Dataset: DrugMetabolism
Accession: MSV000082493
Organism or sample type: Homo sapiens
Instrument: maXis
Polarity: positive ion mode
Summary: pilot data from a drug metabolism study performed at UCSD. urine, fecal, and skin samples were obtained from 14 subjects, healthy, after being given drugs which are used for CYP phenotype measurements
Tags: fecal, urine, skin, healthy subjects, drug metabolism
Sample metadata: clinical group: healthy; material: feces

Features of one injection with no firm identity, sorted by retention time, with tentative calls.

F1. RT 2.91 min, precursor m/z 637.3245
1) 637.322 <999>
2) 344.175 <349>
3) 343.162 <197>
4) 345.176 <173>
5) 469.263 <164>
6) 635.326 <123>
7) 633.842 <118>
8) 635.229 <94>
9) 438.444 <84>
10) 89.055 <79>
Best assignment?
No confident formula. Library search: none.

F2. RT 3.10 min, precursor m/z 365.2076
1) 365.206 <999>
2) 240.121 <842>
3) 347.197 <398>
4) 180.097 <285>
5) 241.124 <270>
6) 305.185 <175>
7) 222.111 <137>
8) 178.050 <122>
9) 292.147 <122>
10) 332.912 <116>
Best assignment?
Losses from the precursor: H2O to 347.197, C2H4O2 to 305.185. Ranked ion formulas (unconfirmed): C19H29N2O5+, score 0.56. Top candidate: [M+H]+ of C19H28N2O5. Under C19H29N2O5+: fragment formulas: 347.197 C19H27N2O4+, 305.185 C17H25N2O3+, 240.121 C12H18NO4+, 222.111 C12H16NO3+, 178.050 C9H8NO3+. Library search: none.

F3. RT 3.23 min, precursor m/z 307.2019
1) 182.117 <999> (C10H16NO2+)
2) 307.201 <736> (C17H27N2O3+ precursor)
3) 183.119 <159>
4) 247.183 <156>
5) 248.186 <90>
6) 164.104 <84>
7) 289.190 <81> (C17H25N2O2+)
8) 122.094 <80> (C8H12N+)
9) 223.117 <35>
10) 121.009 <34>
What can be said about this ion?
Ion C17H27N2O3+, likely [M+H]+ of C17H26N2O3; structure open. (p = 0.78)

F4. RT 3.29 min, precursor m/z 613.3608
1) 180.100 <999>
2) 305.184 <459>
3) 613.353 <226> (C33H49N4O7+ precursor)
4) 181.106 <187>
5) 611.350 <161>
6) 306.191 <144> (C14H28NO6+)
7) 303.165 <102> (C12H23N4O5+)
8) 610.323 <95>
9) 126.088 <75>
10) 611.631 <69>
Annotation?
Best ion formula, uncertain: C33H49N4O7+. A better scan would help confirm this. (p = 0.68)

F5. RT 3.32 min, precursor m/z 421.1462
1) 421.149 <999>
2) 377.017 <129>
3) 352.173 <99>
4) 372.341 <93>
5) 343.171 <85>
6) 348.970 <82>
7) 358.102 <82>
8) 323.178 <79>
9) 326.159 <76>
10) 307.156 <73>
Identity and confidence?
Ion formula C19H26NaO9+; adduct and structure open. This ion alone may not settle the call.

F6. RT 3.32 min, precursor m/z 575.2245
1) 337.104 <999>
2) 261.107 <280> (C13H18NaO4+)
3) 338.104 <145>
4) 339.112 <52>
5) 180.100 <51>
6) 571.516 <29>
7) 291.178 <25>
8) 162.910 <22>
9) 315.011 <22>
10) 330.321 <22>
Which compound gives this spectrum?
Best ion formula, uncertain: C31H36NaO9+. (p = 0.60)

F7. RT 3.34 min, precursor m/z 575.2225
1) 337.105 <999>
2) 338.109 <166>
3) 261.111 <152>
4) 180.096 <68>
5) 467.049 <66>
6) 414.988 <52>
7) 149.056 <51> (C7H10NaO2+)
8) 291.057 <51>
9) 190.116 <48>
10) 264.038 <48>
Best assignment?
Ion C31H36NaO9+, likely [M+Na]+ of C31H36O9; structure open. A better scan would help confirm this. (p = 0.73)

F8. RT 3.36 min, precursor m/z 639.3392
1) 347.159 <999>
2) 180.099 <650>
3) 305.185 <367> (C17H25N2O3+)
4) 348.165 <258>
5) 639.337 <169> (C34H47N4O8+ precursor)
6) 181.106 <111>
7) 461.177 <81>
8) 279.032 <77> (C10H7N4O6+)
9) 470.258 <69>
10) 519.048 <65>
Which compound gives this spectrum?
Ion C34H47N4O8+, likely [M+H]+ of C34H46N4O8; structure open. A better scan would help confirm this. (p = 0.71)

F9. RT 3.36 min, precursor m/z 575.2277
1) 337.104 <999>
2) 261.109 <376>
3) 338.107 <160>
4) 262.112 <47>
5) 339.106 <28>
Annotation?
Best ion formula, uncertain: C31H36NaO9+. (p = 0.60)

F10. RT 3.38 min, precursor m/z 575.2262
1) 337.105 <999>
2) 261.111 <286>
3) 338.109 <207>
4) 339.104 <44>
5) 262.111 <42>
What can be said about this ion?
Best ion formula, uncertain: C31H36NaO9+. (p = 0.60)

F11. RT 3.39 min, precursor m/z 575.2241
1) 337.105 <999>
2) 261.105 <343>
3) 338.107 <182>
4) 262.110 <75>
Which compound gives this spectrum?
Best ion formula, uncertain: C31H36NaO9+. (p = 0.60)

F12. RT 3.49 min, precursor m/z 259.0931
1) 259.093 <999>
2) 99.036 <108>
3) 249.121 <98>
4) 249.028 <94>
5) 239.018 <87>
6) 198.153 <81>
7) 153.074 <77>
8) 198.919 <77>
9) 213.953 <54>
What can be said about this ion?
Best ion formula, uncertain: C13H16NaO4+. A better scan would help confirm this.

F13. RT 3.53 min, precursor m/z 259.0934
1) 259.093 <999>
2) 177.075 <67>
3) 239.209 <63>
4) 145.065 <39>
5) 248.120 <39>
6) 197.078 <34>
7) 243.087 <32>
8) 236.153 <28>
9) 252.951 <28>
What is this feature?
Best ion formula, uncertain: C13H16NaO4+. A better scan would help confirm this.

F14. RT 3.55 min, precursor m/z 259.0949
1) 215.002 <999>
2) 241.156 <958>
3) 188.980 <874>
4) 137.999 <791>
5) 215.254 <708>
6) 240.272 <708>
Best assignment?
Best ion formula, uncertain: C13H16NaO4+. A better scan would help confirm this.

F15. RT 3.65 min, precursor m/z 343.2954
1) 240.230 <999> (C15H30NO+)
2) 241.235 <267>
3) 163.073 <221> (C10H11O2+)
4) 343.296 <121> (C19H39N2O3+ precursor)
5) 105.025 <36>
6) 341.268 <36>
7) 333.092 <33>
8) 332.195 <32>
9) 285.000 <31>
10) 305.193 <31>
Best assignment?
Best ion formula, uncertain: C19H39N2O3+. A better scan would help confirm this. (p = 0.86)

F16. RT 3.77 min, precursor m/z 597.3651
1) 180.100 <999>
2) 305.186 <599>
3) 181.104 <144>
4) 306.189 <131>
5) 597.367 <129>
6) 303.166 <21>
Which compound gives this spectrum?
[M+H]+ of C33H48N4O6, probably Stercobilinogen, CCC1C(=O)NC(Cc2[nH]c(Cc3[nH]c(CC4NC(=O)C(C)C4CC)c(C)c3CCC(=O)O)c(CCC(=O)O)c2C)C1C. (p = 0.72).
Structure candidates for C33H48N4O6 [M+H]+, most likely first: Stercobilinogen, CCC1C(=O)NC(Cc2[nH]c(Cc3[nH]c(CC4NC(=O)C(C)C4CC)c(C)c3CCC(=O)O)c(CCC(=O)O)c2C)C1C 0.72; something else 0.28

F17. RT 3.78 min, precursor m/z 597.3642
1) 180.100 <999> (C10H14NO2+)
2) 305.186 <819>
3) 597.364 <232> (C33H49N4O6+ precursor)
4) 306.188 <148>
5) 181.104 <111>
6) 303.169 <23>
7) 293.181 <23>
8) 595.349 <21>
Best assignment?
[M+H]+ of C33H48N4O6, probably Stercobilinogen, CCC1C(=O)NC(Cc2[nH]c(Cc3[nH]c(CC4NC(=O)C(C)C4CC)c(C)c3CCC(=O)O)c(CCC(=O)O)c2C)C1C. (p = 0.72).
Structure candidates for C33H48N4O6 [M+H]+, most likely first: Stercobilinogen, CCC1C(=O)NC(Cc2[nH]c(Cc3[nH]c(CC4NC(=O)C(C)C4CC)c(C)c3CCC(=O)O)c(CCC(=O)O)c2C)C1C 0.72; something else 0.28

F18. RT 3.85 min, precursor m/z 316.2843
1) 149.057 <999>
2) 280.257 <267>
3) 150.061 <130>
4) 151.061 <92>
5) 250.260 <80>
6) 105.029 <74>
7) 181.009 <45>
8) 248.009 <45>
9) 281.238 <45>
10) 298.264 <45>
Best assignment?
Ion formula C18H38NO3+; adduct and structure open. A better scan would help confirm this. Some main peaks are unassigned, so the spectrum may be mixed.

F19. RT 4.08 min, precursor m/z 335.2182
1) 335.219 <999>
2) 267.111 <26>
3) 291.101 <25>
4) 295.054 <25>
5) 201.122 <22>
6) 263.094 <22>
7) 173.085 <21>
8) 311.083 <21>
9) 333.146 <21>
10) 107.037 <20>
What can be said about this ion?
Best ion formula, uncertain: C18H32NaO4+. A better scan would help confirm this.

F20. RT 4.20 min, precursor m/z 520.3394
1) 184.071 <999> (C5H15NO4P+)
2) 520.339 <336> (C26H51NO7P+ precursor)
3) 337.270 <106> (C21H37O3+)
4) 185.078 <70>
5) 125.003 <29>
6) 338.279 <29>
7) 184.043 <28>
8) 361.662 <28>
9) 186.075 <26>
10) 440.458 <24>
Best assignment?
Ion C26H51NO7P+, likely [M+H]+ of C26H50NO7P; structure open. (p = 0.92)

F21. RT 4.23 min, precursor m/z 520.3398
1) 184.071 <999> (C5H15NO4P+)
2) 520.340 <520> (C26H51NO7P+ precursor)
3) 337.274 <250> (C21H37O3+)
4) 149.060 <236> (C9H9O2+)
5) 417.284 <121>
6) 518.322 <104>
7) 293.103 <93>
8) 420.165 <87>
9) 362.373 <84> (C25H48N+)
10) 200.118 <82>
What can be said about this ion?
Tentatively the lipid LPC 18:2 (C26H50NO7P, [M+H]+). (p = 0.58)

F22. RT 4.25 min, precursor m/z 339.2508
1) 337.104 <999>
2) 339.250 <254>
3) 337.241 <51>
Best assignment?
Best ion formula, uncertain: C18H36NaO4+. A better scan would help confirm this. Some main peaks are unassigned, so the spectrum may be mixed.

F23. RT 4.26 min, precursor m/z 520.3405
1) 520.341 <999> (C26H51NO7P+ precursor)
2) 184.071 <539> (C5H15NO4P+)
3) 104.102 <123>
4) 502.329 <96> (C26H49NO6P+)
5) 337.275 <49>
6) 185.074 <47>
7) 503.328 <26>
8) 186.081 <20>
9) 282.814 <19>
10) 258.110 <18>
What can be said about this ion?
Ion C26H51NO7P+, likely [M+H]+ of C26H50NO7P; structure open. (p = 0.94)

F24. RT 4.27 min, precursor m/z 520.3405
1) 520.340 <999> (C26H51NO7P+ precursor)
2) 184.072 <425> (C5H15NO4P+)
3) 104.102 <51>
4) 502.329 <50> (C26H49NO6P+)
5) 337.276 <38>
6) 258.111 <27>
7) 185.071 <22>
8) 503.332 <18>
9) 124.996 <14>
10) 518.286 <13>
Annotation?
Ion C26H51NO7P+, likely [M+H]+ of C26H50NO7P; structure open. (p = 0.92)

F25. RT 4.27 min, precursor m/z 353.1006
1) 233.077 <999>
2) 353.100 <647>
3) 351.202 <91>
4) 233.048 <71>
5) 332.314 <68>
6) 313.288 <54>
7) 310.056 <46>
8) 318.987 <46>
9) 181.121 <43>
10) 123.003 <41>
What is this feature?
Ion C18H18NaO6+, likely [M+Na]+ of C18H18O6; structure open. A better scan would help confirm this. (p = 0.83).
Structure candidates for C18H18O6 [M+Na]+, most likely first: O=C(OCCOCCOC(=O)c1ccccc1O)c1ccccc1 (in silico) 0.18; something else 0.82

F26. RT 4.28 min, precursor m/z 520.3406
1) 520.341 <999> (C26H51NO7P+ precursor)
2) 184.071 <379> (C5H15NO4P+)
3) 104.103 <127>
4) 337.274 <78> (C21H37O3+)
5) 517.364 <41>
6) 185.074 <33>
7) 502.327 <31> (C26H49NO6P+)
8) 258.111 <26>
9) 407.298 <24>
10) 518.350 <23>
What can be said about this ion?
Tentatively the lipid LPC 18:2 (C26H50NO7P, [M+H]+). (p = 0.56)

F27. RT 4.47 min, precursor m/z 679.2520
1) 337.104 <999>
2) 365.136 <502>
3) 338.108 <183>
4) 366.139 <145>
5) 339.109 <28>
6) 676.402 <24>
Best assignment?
Ranked ion formulas (unconfirmed): C40H39O10+, score 0.14. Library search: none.

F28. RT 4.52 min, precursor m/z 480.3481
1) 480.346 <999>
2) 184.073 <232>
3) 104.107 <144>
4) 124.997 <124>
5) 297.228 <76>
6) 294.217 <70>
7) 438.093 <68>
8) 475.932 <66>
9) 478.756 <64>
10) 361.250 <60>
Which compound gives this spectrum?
Ion formula C24H51NO6P+; adduct and structure open. A better scan would help confirm this.

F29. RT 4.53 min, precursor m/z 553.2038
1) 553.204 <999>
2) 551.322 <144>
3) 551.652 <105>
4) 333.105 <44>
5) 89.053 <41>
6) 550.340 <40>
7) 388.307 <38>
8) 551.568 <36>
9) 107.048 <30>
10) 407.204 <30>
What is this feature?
No confident formula. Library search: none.

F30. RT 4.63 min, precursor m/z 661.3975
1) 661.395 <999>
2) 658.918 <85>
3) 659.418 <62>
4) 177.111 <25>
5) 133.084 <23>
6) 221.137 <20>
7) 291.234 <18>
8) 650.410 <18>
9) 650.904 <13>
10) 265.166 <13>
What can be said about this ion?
Best ion formula, uncertain: C30H61O15+.

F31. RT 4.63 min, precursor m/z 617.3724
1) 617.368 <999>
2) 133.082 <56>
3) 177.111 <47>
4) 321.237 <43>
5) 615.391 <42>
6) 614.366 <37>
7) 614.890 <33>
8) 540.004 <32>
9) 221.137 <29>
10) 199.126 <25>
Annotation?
Best ion formula, uncertain: C28H57O14+. A better scan would help confirm this.

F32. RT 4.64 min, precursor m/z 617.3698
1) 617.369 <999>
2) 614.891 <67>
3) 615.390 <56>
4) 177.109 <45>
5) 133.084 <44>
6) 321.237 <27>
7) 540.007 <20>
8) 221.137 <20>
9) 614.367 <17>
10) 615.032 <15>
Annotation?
Best ion formula, uncertain: C28H57O14+. A better scan would help confirm this.

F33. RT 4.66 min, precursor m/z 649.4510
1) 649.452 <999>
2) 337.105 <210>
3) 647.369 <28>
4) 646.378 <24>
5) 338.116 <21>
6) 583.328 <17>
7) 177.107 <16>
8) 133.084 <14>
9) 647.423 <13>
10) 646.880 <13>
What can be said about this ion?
Best ion formula, uncertain: C32H66NaO11+. This ion alone may not settle the call.

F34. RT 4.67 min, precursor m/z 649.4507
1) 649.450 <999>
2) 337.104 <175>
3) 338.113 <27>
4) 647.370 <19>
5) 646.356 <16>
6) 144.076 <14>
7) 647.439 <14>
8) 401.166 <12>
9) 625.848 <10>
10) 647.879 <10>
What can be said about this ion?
Best ion formula, uncertain: C32H66NaO11+. This ion alone may not settle the call.
